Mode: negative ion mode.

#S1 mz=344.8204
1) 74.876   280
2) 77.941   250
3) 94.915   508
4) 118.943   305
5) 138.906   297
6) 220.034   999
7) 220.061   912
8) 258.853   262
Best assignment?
Reads as inorganic or metal-containing ion. Retention time: 177 s. Collision energy 40.

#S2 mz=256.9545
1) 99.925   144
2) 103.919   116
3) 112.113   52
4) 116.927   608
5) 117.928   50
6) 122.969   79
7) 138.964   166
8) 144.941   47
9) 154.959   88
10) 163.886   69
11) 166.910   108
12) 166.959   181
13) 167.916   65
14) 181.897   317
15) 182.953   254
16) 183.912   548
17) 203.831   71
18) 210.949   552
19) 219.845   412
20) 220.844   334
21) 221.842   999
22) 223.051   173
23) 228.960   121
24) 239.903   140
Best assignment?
Reads as inorganic or metal-containing ion. The spectrum may be mixed. Retention time: 177 s. Collision energy 40.

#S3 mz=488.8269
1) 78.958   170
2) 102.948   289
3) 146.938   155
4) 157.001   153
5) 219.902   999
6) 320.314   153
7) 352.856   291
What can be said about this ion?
Reads as inorganic or metal-containing ion. Retention time: 177 s. Collision energy 40.

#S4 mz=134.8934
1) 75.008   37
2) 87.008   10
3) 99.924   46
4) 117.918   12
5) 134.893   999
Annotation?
Reads as inorganic or metal-containing ion. This scan alone may not settle the call. The spectrum may be mixed. Retention time: 178 s. Collision energy 40.

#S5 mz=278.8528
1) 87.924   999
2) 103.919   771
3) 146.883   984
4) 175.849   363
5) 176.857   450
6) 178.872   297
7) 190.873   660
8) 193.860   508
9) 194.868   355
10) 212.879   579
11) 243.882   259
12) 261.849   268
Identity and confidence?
Reads as inorganic or metal-containing ion. Retention time: 178 s. Collision energy 40.

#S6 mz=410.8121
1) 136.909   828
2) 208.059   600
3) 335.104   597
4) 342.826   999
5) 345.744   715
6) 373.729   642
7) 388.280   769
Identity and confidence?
Reads as inorganic or metal-containing ion. This scan alone may not settle the call. Retention time: 178 s. Collision energy 40.

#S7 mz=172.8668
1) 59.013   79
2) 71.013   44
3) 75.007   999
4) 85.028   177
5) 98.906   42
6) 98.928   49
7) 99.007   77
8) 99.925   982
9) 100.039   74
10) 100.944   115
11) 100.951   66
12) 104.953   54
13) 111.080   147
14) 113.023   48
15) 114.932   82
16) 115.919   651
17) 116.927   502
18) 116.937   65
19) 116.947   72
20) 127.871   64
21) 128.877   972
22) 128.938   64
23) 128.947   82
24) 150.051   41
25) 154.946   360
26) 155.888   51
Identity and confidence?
Reads as inorganic or metal-containing ion. The spectrum may be mixed. Retention time: 178 s. Collision energy 40.

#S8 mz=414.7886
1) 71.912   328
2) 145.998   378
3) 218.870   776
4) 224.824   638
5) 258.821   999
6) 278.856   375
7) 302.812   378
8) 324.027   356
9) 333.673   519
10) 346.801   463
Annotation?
Reads as inorganic or metal-containing ion. Retention time: 178 s. Collision energy 40.

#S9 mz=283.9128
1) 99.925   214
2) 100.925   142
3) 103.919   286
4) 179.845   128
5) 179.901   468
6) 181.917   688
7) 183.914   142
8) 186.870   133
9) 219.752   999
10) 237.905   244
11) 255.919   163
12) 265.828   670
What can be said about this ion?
Reads as inorganic or metal-containing ion. Retention time: 179 s. Collision energy 40.

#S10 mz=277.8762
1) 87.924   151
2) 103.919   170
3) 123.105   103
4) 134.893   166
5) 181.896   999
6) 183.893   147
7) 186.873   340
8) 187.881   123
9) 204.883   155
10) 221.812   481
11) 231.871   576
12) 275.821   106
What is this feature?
Reads as inorganic or metal-containing ion. Retention time: 179 s. Collision energy 40.

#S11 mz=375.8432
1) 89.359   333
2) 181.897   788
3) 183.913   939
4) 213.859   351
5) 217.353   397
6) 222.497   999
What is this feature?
Reads as inorganic or metal-containing ion. This scan alone may not settle the call. Retention time: 179 s. Collision energy 40.

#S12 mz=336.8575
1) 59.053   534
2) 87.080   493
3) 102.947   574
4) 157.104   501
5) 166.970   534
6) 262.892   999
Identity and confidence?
Reads as inorganic or metal-containing ion. This scan alone may not settle the call. The spectrum may be mixed. Retention time: 180 s. Collision energy 40.

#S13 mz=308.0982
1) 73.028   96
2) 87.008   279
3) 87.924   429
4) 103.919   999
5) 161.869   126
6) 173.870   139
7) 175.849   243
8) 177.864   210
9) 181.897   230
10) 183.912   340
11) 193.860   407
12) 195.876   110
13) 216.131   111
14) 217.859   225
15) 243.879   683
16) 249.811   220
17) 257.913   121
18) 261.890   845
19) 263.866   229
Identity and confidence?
Formula: undetermined. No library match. The spectrum may be mixed. Retention time: 180 s. Collision energy 40.

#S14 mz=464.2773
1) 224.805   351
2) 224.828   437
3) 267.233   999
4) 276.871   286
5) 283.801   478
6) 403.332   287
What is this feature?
Tentatively the lipid LPE 17:1 (C22H44NO7P, [M-H]-). Some main peaks are unassigned, so the spectrum may be mixed. Retention time: 180 s. Collision energy 40.

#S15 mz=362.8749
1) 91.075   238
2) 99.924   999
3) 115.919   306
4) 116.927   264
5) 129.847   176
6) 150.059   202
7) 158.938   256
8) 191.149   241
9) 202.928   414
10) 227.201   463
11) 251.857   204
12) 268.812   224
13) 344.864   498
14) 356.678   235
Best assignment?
Reads as inorganic or metal-containing ion. Retention time: 180 s. Collision energy 40.

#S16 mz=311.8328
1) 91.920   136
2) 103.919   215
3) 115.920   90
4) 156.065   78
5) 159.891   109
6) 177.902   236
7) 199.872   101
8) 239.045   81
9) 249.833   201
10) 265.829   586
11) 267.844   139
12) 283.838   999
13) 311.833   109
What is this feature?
Reads as inorganic or metal-containing ion. Retention time: 181 s. Collision energy 40.

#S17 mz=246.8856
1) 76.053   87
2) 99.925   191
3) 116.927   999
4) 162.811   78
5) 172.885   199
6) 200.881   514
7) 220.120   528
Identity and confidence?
Reads as inorganic or metal-containing ion. Retention time: 181 s. Collision energy 40.

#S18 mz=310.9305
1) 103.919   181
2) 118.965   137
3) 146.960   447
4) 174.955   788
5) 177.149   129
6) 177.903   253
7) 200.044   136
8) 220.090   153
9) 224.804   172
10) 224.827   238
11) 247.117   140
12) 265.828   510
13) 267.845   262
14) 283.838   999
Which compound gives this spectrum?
Reads as inorganic or metal-containing ion. Retention time: 181 s. Collision energy 40.

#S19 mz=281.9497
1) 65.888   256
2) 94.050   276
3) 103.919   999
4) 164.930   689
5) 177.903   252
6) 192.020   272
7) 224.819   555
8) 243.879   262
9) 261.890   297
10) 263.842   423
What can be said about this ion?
Reads as inorganic or metal-containing ion. Retention time: 181 s. Collision energy 40.

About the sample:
Species: Edwardsiella tarda
Mass spectrometer: Agilent 6470A
Strain: ATCC 15947
Material: Bacterial cells
Time: 5 h
Medium: M9 minimal medium
Treatment: exogenous L-arginine
Run details: sample source: Wild-type
Data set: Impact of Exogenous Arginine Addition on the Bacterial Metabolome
